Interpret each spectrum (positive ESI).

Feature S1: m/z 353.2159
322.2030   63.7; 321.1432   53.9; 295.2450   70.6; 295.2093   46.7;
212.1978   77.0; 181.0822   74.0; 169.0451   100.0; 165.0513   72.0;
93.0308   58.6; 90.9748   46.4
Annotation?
Losses from the precursor: C2H8NO4P to 212.1978. No confident formula. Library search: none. tR 941 s.

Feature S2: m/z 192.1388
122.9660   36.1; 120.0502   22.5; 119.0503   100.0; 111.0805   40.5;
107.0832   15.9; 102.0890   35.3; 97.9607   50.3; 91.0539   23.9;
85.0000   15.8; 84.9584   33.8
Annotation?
Ion formula probably C12H18NO+. Much of the strong signal is not assigned to this ion. tR 943 s.

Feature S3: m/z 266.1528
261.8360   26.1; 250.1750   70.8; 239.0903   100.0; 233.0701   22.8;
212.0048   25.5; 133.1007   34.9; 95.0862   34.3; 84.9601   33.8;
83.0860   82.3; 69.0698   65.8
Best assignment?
Small ions: 133.1007 C10H13+, 95.0862 C7H11+, 83.0860 C6H11+, 69.0698 C5H9+. No confident formula. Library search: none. tR 954 s.

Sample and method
Source: Homo sapiens
Instrument: 6540 Q-TOF LC/MS
Study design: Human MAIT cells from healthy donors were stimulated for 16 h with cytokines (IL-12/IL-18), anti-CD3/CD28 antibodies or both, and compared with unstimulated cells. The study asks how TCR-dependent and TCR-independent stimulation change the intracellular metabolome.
Sample: material: MAIT cells (CD161+ TCR Va7.2+), intracellular extract; treatment: anti-CD3/CD28 antibodies; time: 16 h
Title: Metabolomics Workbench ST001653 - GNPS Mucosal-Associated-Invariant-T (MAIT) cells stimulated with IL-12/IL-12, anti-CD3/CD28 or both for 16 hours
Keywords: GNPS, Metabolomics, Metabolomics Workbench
